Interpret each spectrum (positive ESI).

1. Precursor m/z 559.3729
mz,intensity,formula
523.351,1,C32H47N2O4+ (2 H2O lost)
524.356,1,
541.362,21,C32H49N2O5+ (H2O lost)
542.366,17,
543.368,1,
559.373,100,precursor
Assignment: Tentative composition C32H51N2O6+. (p = 0.57). Retention 434 s.
Chance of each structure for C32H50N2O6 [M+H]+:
CC1CC(C)CC(C)C(O)C(C#N)=CC=CCC(C2CCCC2C(=O)N2CCOCC2)OC(=O)CC(O)C(C)C1: 12%
CC1(C)CC(C(CC(=O)O)NC(=O)CON=C2C=C3CCC4C(CCC5(C)C4CCC5(C)O)C3(C)CC2)CCO1: 4%
other: 84%

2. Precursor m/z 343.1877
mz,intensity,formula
55.055,7,C4H7+
57.068,5,
57.070,23,C4H9+
59.050,3,
83.085,32,C6H11+
89.059,10,C4H9O2+
98.984,48,H4O4P+
101.096,45,C6H13O+
116.994,4,
125.000,25,C2H6O4P+
143.010,100,C2H8O5P+
169.026,7,C4H10O5P+
187.036,15,C4H12O6P+
199.073,33,C6H16O5P+
219.137,3,
243.099,65,C8H20O6P+
244.102,2,
325.214,6,
Assignment: [M+H]+ of C14H31O7P; best candidate, uncertain: bis(2-butoxyethyl) 2-hydroxyethyl phosphate, CCCCOCCOP(=O)(OCCO)OCCOCCCC. Class: Organic phosphoric acids and derivatives. (p = 0.62). Retention 437 s.
Chance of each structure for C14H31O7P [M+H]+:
bis(2-butoxyethyl) 2-hydroxyethyl phosphate, CCCCOCCOP(=O)(OCCO)OCCOCCCC: 62%
CCCCOCCOCCOP(=O)(O)OCCOCCCC (in silico): 5%
other: 33%

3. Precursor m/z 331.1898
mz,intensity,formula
123.081,1,C8H11O+
134.060,1,
203.106,8,C13H15O2+
215.106,1,C14H15O2+
229.123,1,
243.138,2,C16H19O2+ (C4H8O2 lost)
243.173,2,C17H23O+ (C3H4O3 lost)
267.176,1,
270.241,2,
271.132,1,C17H19O3+ (C3H8O lost)
271.171,1,
285.150,1,
285.186,3,
289.145,1,
313.145,1,
313.181,3,
313.218,1,
331.188,100,precursor
Assignment: Ion C20H27O4+, likely [M+H]+ of C20H26O4; structure open. Class: Prenol lipids. (p = 0.81). Retention 447 s.

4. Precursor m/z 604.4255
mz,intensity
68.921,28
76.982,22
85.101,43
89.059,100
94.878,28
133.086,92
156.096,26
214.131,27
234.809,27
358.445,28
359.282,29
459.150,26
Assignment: Tentative composition C28H62NO12+. Retention 452 s.

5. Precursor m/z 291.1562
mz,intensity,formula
135.079,2,C9H11O+
137.095,2,C9H13O+
149.096,2,C10H13O+
177.090,3,C11H13O2+
189.127,2,C13H17O+
191.106,2,C12H15O2+
207.138,3,C13H19O2+ (C2H5NaO2 lost)
217.121,2,C14H17O2+ (CH7NaO2 lost)
231.101,3,
231.137,5,C15H19O2+ (H5NaO2 lost)
231.173,2,
245.153,4,
245.189,3,
255.175,3,
259.132,2,
273.147,5,
273.184,12,
291.157,100,precursor
Assignment: Tentative composition C15H24NaO4+. This ion alone may not settle the call. (p = 0.58). Retention 454 s.

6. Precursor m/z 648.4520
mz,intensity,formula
69.070,4,C5H9+
73.065,6,C4H9O+
78.052,2,
85.101,39,C6H13+
87.044,8,C4H7O2+
89.059,100,C4H9O2+
107.070,7,C4H11O3+
117.091,11,C6H13O2+
129.126,8,C8H17O+
131.069,7,C6H11O3+
133.086,64,C6H13O3+
146.961,2,
161.116,3,
173.154,12,C10H21O2+
177.112,13,C8H17O4+
353.138,4,
448.144,3,
585.521,3,
Assignment: [M+NH4]+ of C30H62O13; best candidate, uncertain: CCCCCCOCCOCCOCCOCCOCCOCCOCCOCCOCCOCCOCCOCCO. Class: Organooxygen compounds. (p = 0.52). Retention 456 s.
Chance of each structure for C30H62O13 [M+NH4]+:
CCCCCCOCCOCCOCCOCCOCCOCCOCCOCCOCCOCCOCCOCCO: 52%
CCC(C)CCOCCOCCOCCOCCOCCOCCOCCOCCOCCOCCOCCOCCO (in silico): 3%
other: 45%

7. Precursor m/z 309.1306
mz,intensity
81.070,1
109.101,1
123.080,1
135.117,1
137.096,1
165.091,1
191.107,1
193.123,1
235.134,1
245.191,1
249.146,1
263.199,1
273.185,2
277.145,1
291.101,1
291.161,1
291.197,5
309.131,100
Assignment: Tentative composition C14H22NaO6+. This ion alone may not settle the call. Retention 457 s.

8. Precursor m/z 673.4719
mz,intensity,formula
57.031,7,
57.034,35,C3H5O+
59.050,70,C3H7O+
73.028,23,C3H5O2+
73.065,7,C4H9O+
75.044,69,C3H7O2+
91.039,8,C3H7O3+
97.065,26,C6H9O+
99.080,28,C6H11O+
113.059,34,C6H9O2+
115.075,100,C6H11O2+
117.091,63,C6H13O2+
133.086,96,C6H13O3+
168.081,17,
173.117,59,C9H17O3+
175.132,10,C9H19O3+
191.128,16,C9H19O4+
249.170,8,
Assignment: Ion C33H69O13+, likely [M+H]+ of C33H68O13; structure open. (p = 0.70). Retention 459 s.
Chance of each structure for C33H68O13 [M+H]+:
CC(COCC(C)OC(C)COCC(C)OC(C)CO)OCC(O)COCC(C)OCC(C)OC(C)COCC(C)OC(C)CO: 18%
CC(O)COC(C)COC(C)COC(C)COC(C)COC(C)COC(C)COC(C)COC(C)COC(C)COCC(O)CO (in silico): 4%
CC(CO)OCC(C)OCC(C)OCC(C)OCC(C)OCC(C)OCC(C)OCC(C)OCC(C)OCC(C)OCC(O)CO (in silico): 4%
other: 74%

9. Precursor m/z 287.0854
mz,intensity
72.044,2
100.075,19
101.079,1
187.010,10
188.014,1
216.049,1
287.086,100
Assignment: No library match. No confident formula. By mass alone: 100.075 C5H10NO+, 72.044 C3H6NO+. Retention 462 s.

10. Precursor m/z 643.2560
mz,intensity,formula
89.060,3,
195.063,16,C8H12NaO4+
213.073,10,C8H14NaO5+
281.099,74,C12H18NaO6+
299.110,33,C12H20NaO7+
367.136,100,C16H24NaO8+
385.146,58,C16H26NaO9+
453.172,53,C20H30NaO10+
471.182,29,C20H32NaO11+
539.209,26,C24H36NaO12+
557.219,20,C24H38NaO13+ (C4H6O2 lost)
643.253,53,precursor
Assignment: Likely CC(O)CC(=O)OC(C)CC(=O)OC(C)CC(=O)OC(C)CC(=O)OC(C)CC(=O)OC(C)CC(=O)OC(C)CC(=O)O (C28H44O15, [M+Na]+). Class: Carboxylic acids and derivatives. (p = 0.79). Retention 464 s.
Chance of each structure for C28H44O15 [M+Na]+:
CC(O)CC(=O)OC(C)CC(=O)OC(C)CC(=O)OC(C)CC(=O)OC(C)CC(=O)OC(C)CC(=O)OC(C)CC(=O)O: 79%
other: 21%

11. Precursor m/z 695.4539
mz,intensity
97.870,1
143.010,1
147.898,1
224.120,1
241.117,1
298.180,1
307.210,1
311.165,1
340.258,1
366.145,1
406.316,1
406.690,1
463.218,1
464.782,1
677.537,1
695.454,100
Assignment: Tentative composition C33H68NaO13+. This ion alone may not settle the call. Retention 464 s.

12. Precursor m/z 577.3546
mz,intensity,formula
287.146,1,
505.334,26,C24H50NaO9+ (C3H4O2 lost)
506.337,7,
577.354,100,precursor
Assignment: Ion C27H54NaO11+, likely [M+Na]+ of C27H54O11; structure open. (p = 0.87). Retention 466 s.
Chance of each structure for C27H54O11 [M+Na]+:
CC(O)COC(C)COC(C)COC(C)COC(C)COC(C)COC(C)COC(C)COCCC(=O)O: 29%
CCCCCCCCOCCOCCOCCOCCOCCOCCOCCOCCOCCC(=O)O: 27%
other: 44%

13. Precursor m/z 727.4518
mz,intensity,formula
192.176,1,
194.154,1,C12H20NO+
212.165,2,C12H22NO2+
237.049,1,
263.004,1,
291.156,1,
329.320,1,
483.055,1,
501.329,1,
519.346,1,C34H47O4+
546.336,1,
673.421,1,
691.428,5,C41H59N2O7+ (2 H2O lost)
692.431,2,
707.584,1,
709.440,20,C41H61N2O8+ (H2O lost)
710.443,13,
727.451,100,precursor
Assignment: Ion C41H63N2O9+, likely [M+H]+ of C41H62N2O9; structure open. (p = 0.76). Retention 467 s.

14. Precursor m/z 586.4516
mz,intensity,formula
57.034,11,C3H5O+
59.049,70,C3H7O+
87.044,54,C4H7O2+
89.059,36,C4H9O2+
99.080,13,C6H11O+
103.074,11,C5H11O2+
115.075,20,C6H11O2+
117.091,97,C6H13O2+
131.069,9,C6H11O3+
133.086,44,C6H13O3+
157.121,10,
163.148,25,C12H19+
175.133,32,C9H19O3+
177.111,15,C8H17O4+
181.159,20,C12H21O+
225.185,100,C14H25O2+
243.195,22,C14H27O3+
287.219,11,
Assignment: Tentative composition C29H64NO10+. (p = 0.51). Retention 473 s.

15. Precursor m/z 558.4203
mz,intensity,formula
57.034,11,C3H5O+
59.047,15,
59.050,51,C3H7O+
59.945,6,
99.080,6,C6H11O+
110.096,6,
115.076,20,C6H11O2+
117.091,100,C6H13O2+
119.885,7,
125.096,9,C8H13O+
175.133,30,C9H19O3+
231.184,6,
233.175,12,
237.131,6,
252.861,6,
476.370,30,
518.433,7,
520.627,7,
Assignment: PPG (9), CC(O)COC(C)COC(C)COC(C)COC(C)COC(C)COC(C)COC(C)COC(C)CO; C27H56O10, [M+NH4]+. No standard was run. Class: Organooxygen compounds. This scan alone may not settle the call. (p = 0.91). Retention 477 s.
Chance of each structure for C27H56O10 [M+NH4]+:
PPG (9), CC(O)COC(C)COC(C)COC(C)COC(C)COC(C)COC(C)COC(C)COC(C)CO: 91%
other: 9%

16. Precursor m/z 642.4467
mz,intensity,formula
98.096,10,C6H12N+
122.096,6,C8H12N+
150.128,10,C10H16N+
162.127,6,C11H16N+
164.143,29,C11H18N+
166.122,53,C10H16NO+
168.138,12,C10H18NO+
182.153,9,C11H20NO+
272.200,30,C18H26NO+
290.210,27,C18H28NO2+
300.196,7,C19H26NO2+
318.206,13,C19H28NO3+
459.320,8,C27H43N2O4+
527.345,9,C31H47N2O5+
606.424,35,C37H56N3O4+ (2 H2O lost)
624.435,100,C37H58N3O5+ (H2O lost)
625.442,6,
642.447,72,precursor
Assignment: Ion C37H60N3O6+, likely [M+H]+ of C37H59N3O6; structure open. (p = 0.70). Retention 481 s.

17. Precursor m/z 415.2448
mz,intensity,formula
55.055,6,C4H7+
57.070,9,C4H9+
71.049,6,C4H7O+
83.085,19,C6H11+
98.984,17,H4O4P+
101.096,32,C6H13O+
117.091,5,C6H13O2+
124.999,15,C2H6O4P+
143.010,100,C2H8O5P+
155.010,7,C3H8O5P+
197.057,23,C6H14O5P+
199.073,95,C6H16O5P+
243.099,96,C8H20O6P+
244.102,7,
297.145,29,C12H26O6P+
299.161,12,C12H28O6P+
315.156,5,C12H28O7P+
343.187,8,C14H32O7P+ (C4H8O lost)
Assignment: Ion C18H40O8P+, likely [M+H]+ of C18H39O8P; structure open. Class: Organic phosphoric acids and derivatives. (p = 0.97). Retention 484 s.
Chance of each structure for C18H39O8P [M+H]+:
bis(2-butoxyethyl) 2-(3-hydroxybutoxy)ethyl phosphate, CCCCOCCOP(=O)(OCCOCCCC)OCCOCCC(C)O: 30%
bis(2-butoxyethyl) 2-(2-hydroxybutoxy)ethyl phosphate, CCCCOCCOP(=O)(OCCOCCCC)OCCOCC(O)CC (in silico): 6%
bis(2-butoxyethyl) 2-(4-hydroxybutoxy)ethyl phosphate, CCCCOCCOP(=O)(OCCOCCCC)OCCOCCCCO: 5%
bis(2-butoxyethyl) 2-(1-hydroxybutoxy)ethyl phosphate, CCCCOCCOP(=O)(OCCOCCCC)OCCOC(O)CCC: 5%
other: 54%

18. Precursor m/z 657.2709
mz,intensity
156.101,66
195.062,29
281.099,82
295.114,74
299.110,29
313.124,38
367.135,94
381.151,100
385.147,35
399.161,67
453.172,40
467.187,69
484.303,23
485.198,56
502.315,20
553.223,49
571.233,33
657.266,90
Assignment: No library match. No confident formula. By mass alone: 156.101 C8H14NO2+. Retention 487 s.

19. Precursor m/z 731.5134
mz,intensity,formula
57.031,8,
57.034,33,C3H5O+
59.050,59,C3H7O+
73.028,19,C3H5O2+
75.044,60,C3H7O2+
91.039,11,C3H7O3+
97.064,23,C6H9O+
99.080,32,C6H11O+
113.059,33,C6H9O2+
115.075,100,C6H11O2+
117.091,61,C6H13O2+
131.070,8,C6H11O3+
133.085,91,C6H13O3+
173.117,43,C9H17O3+
175.132,18,C9H19O3+
191.127,19,C9H19O4+
486.671,7,
555.578,9,
Assignment: Tentative composition C36H75O14+. (p = 0.73). Retention 488 s.

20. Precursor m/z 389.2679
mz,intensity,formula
97.064,33,C6H9O+
109.064,32,C7H9O+
123.080,7,C8H11O+
159.117,5,C12H15+
177.127,8,C12H17O+
211.148,5,C16H19+
229.158,8,C16H21O+
243.174,5,C17H23O+
257.189,6,C18H25O+
263.200,5,C17H27O2+
275.200,6,C18H27O2+
311.200,5,C21H27O2+ (C3H10O2 lost)
317.226,7,C24H29+ (H8O4 lost)
325.251,11,C23H33O+ (CH2O2 + H2O lost)
335.236,51,C24H31O+ (3 H2O lost)
353.247,80,C24H33O2+ (2 H2O lost)
371.257,100,C24H35O3+ (H2O lost)
389.267,62,precursor
Assignment: [M+H]+ of C24H36O4; a weak lead is 12beta-Hydroxy-3-oxochol-4-en-24-oic Acid, CC(CCC(=O)O)C1CCC2C3CCC4=CC(=O)CCC4(C)C3CC(O)C12C or something close to it. Class: Steroids and steroid derivatives. (p = 0.51). Retention 489 s.
Chance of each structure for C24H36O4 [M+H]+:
12beta-Hydroxy-3-oxochol-4-en-24-oic Acid, CC(CCC(=O)O)C1CCC2C3CCC4=CC(=O)CCC4(C)C3CC(O)C12C: 34%
6beta-Hydroxy-3-oxochol-4-en-24-oic Acid, CC(CCC(=O)O)C1CCC2C3CC(O)C4=CC(=O)CCC4(C)C3CCC12C: 5%
other: 61%

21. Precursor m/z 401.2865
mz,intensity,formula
81.070,1,C6H9+
83.086,1,C6H11+
95.085,1,C7H11+
109.101,1,C8H13+
111.080,1,C7H11O+
123.080,1,C8H11O+
125.095,1,C8H13O+
129.054,1,C6H9O3+
149.096,1,C10H13O+
151.074,1,
179.107,1,C11H15O2+
205.121,1,C13H17O2+
217.121,1,C14H17O2+
295.190,3,
344.893,2,
383.218,2,
383.257,1,
401.285,100,precursor
Assignment: Tentative composition C18H37N6O4+. The call may need more than this one scan. (p = 0.63). Retention 489 s.

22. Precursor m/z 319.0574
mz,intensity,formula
72.044,1,
95.070,1,
100.075,15,C5H10NO+
154.030,3,C5H9NNaOS+
155.037,6,
187.009,55,
188.017,11,C5H11NNaOS2+
218.981,1,
248.021,2,
255.113,11,C10H20N2NaO2S+ (S2 lost)
256.117,1,
319.057,100,precursor
Assignment: Ion C10H20N2NaO2S3+, likely [M+Na]+ of C10H20N2O2S3; structure open. (p = 0.80). Retention 491 s.
Chance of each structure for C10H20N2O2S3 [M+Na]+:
CCN(CC)C(=O)SSSC(=O)N(CC)CC (in silico): 20%
other: 80%

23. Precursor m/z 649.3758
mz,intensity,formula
200.236,2,
345.188,2,
505.335,7,
577.354,71,C27H54NaO11+ (C3H4O2 lost)
578.357,13,
649.376,100,precursor
Assignment: Ion C30H58NaO13+, likely [M+Na]+ of C30H58O13; structure open. This ion alone may not settle the call. (p = 0.80). Retention 492 s.

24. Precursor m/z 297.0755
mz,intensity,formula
72.044,9,C3H6NO+
100.075,100,C5H10NO+
261.221,3,
279.231,5,
Assignment: Ion C10H21N2O2S3+, likely [M+H]+ of C10H20N2O2S3; structure open. This ion alone may not settle the call. (p = 0.75). Retention 493 s.

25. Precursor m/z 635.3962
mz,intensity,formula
101.060,1,
287.146,1,C12H24NaO6+
345.189,2,C15H30NaO7+
403.229,1,
461.271,1,
563.376,27,
564.379,8,
635.396,100,precursor
Assignment: Ion C30H60NaO12+, likely [M+Na]+ of C30H60O12; structure open. This ion alone may not settle the call. (p = 0.76). Retention 494 s.

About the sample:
Source given for the study: environmental samples
Instrument: LTQ Orbitrap Elite
Preparation in this study: Water extracted by PPL solid-phase extraction; aerosol collected on quartz fiber filters and extracted; LC-MS/MS in positive mode on LTQ Orbitrap Elite.
Site: Border Field
Material: aerosol
Setting: coastal air
Latitude and longitude as deposited: 32.54 N, 117.12 W
Method: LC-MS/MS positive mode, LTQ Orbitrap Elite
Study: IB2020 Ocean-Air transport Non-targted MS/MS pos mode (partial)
